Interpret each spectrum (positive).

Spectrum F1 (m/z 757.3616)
184.0732:9 185.0418:9[C6H10NaO5+] 245.0629:9[C8H14NaO7+] 287.0365:4 289.0528:100[C9H14NaO9+] 329.2460:7[C20H34NaO2+] 491.2981:54[C26H44NaO7+] 493.3138:3 595.3079:5[C29H48NaO11+ loss of C6H10O5] 644.0492:3 662.8505:2 757.3661:13[C35H58NaO16+ (precursor)]
Assignment: Tentative composition C35H58NaO16+. Estimated probability 0.56. tR 396 s.

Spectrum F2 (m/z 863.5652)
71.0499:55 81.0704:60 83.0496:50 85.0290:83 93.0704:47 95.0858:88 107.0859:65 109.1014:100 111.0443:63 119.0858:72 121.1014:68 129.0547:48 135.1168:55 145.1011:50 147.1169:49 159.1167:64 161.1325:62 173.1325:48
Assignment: By mass alone: 173.1325 C13H17+, 161.1325 C12H17+, 159.1167 C12H15+, 147.1169 C11H15+, 145.1011 C11H13+, 135.1168 C10H15+, 129.0547 C6H9O3+, 121.1014 C9H13+, 119.0858 C9H11+, 111.0443 C6H7O2+, 109.1014 C8H13+, 107.0859 C8H11+, 95.0858 C7H11+, 83.0496 C5H7O+, 81.0704 C6H9+. tR 405 s.

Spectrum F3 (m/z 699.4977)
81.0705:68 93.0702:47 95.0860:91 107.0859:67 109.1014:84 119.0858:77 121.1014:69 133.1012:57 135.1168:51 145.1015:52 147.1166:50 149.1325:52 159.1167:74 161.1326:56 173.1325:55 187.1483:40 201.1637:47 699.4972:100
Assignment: Ranked ion formulas (unconfirmed): C46H67O5+ (95% of fragment height); C39H72O8P+ (95% of fragment height). Top candidate: [M+H]+ of C46H66O5. If C46H67O5+: peaks explained: 201.1637 C15H21+, 187.1483 C14H19+, 173.1325 C13H17+, 161.1326 C12H17+, 159.1167 C12H15+, 149.1325 C11H17+, 147.1166 C11H15+, 145.1015 C11H13+, 135.1168 C10H15+, 133.1012 C10H13+, 121.1014 C9H13+, 119.0858 C9H11+, 109.1014 C8H13+, 107.0859 C8H11+, 95.0860 C7H11+, 93.0702 C7H9+, 81.0705 C6H9+. tR 401 s.

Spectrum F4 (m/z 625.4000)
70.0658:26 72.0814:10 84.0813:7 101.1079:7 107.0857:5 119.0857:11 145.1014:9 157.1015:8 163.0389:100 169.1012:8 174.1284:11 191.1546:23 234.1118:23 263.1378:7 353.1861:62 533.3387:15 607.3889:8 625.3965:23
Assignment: By mass alone: 169.1012 C13H13+, 157.1015 C12H13+, 145.1014 C11H13+, 119.0857 C9H11+, 107.0857 C8H11+, 84.0813 C5H10N+. tR 423 s.

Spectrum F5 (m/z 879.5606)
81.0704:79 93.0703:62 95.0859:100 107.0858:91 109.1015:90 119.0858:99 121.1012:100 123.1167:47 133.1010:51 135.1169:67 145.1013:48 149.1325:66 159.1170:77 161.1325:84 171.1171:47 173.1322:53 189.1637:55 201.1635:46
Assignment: By mass alone: 173.1322 C13H17+, 171.1171 C13H15+, 161.1325 C12H17+, 159.1170 C12H15+, 149.1325 C11H17+, 145.1013 C11H13+, 135.1169 C10H15+, 133.1010 C10H13+, 123.1167 C9H15+, 121.1012 C9H13+, 119.0858 C9H11+, 109.1015 C8H13+, 107.0858 C8H11+, 95.0859 C7H11+, 93.0703 C7H9+. tR 405 s.

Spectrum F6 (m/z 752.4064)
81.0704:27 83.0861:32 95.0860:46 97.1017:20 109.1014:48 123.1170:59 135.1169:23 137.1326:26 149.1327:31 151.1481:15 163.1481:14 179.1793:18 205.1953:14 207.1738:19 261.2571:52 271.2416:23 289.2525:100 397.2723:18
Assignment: Ranked ion formulas (unconfirmed): C48H54N3O5+ (82% of fragment height). By mass alone: 163.1481 C12H19+, 151.1481 C11H19+, 149.1327 C11H17+, 137.1326 C10H17+, 135.1169 C10H15+, 123.1170 C9H15+, 109.1014 C8H13+, 97.1017 C7H13+, 95.0860 C7H11+. tR 396 s.

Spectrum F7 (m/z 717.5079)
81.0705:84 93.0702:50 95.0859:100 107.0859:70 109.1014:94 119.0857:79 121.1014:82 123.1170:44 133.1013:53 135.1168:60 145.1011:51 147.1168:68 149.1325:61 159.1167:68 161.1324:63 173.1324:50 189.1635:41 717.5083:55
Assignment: By mass alone: 173.1324 C13H17+, 161.1324 C12H17+, 159.1167 C12H15+, 149.1325 C11H17+, 147.1168 C11H15+, 145.1011 C11H13+, 135.1168 C10H15+, 133.1013 C10H13+, 123.1170 C9H15+, 121.1014 C9H13+, 119.0857 C9H11+, 109.1014 C8H13+, 107.0859 C8H11+, 95.0859 C7H11+, 93.0702 C7H9+. tR 405 s.

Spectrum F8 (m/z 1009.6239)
71.0498:22[C4H7O+] 81.0703:19[C6H9+] 83.0498:19[C5H7O+] 85.0291:41[C4H5O2+] 93.0703:24[C7H9+] 95.0860:24[C7H11+] 107.0860:32[C8H11+] 109.1016:33[C8H13+] 111.0440:33[C6H7O2+] 119.0856:24[C9H11+] 121.1014:32[C9H13+] 129.0548:23[C6H9O3+] 135.1170:19[C10H15+] 147.1168:18[C11H15+] 149.1326:18[C11H17+] 159.1170:17[C12H15+] 161.1319:16[C12H17+] 1009.6247:100[C58H89O14+ (precursor)]
Assignment: Tentative composition C58H89O14+. Estimated probability 0.51. tR 417 s.

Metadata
Species: Capsicum annuum
Instrument: Orbitrap Fusion
Setting: botanical garden, adult live plants
Material: leaf
Data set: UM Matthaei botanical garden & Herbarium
